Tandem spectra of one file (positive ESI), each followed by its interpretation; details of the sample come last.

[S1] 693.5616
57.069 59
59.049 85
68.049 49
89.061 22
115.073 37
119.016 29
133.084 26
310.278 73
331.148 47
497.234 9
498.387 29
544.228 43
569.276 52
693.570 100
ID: Low-mass fragments fit 68.049 C4H6N+, 59.049 C3H7O+. tR 9.0 min.

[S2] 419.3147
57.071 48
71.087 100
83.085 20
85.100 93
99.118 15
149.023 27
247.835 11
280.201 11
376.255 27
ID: Composition C26H43O4+; not identified further. This scan alone may not settle the call. tR 9.0 min.

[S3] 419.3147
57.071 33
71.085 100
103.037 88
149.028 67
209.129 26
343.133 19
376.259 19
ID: C26H43O4+; most likely C26H42O4 as [M+H]+. No structure assigned. Much of the strong signal is not assigned to this ion. tR 9.0 min.

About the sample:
Instrument: 6545 Q-TOF LC/MS
Method: Agilent 6545 Q-TOF LC/MS
Run type: blank
Title: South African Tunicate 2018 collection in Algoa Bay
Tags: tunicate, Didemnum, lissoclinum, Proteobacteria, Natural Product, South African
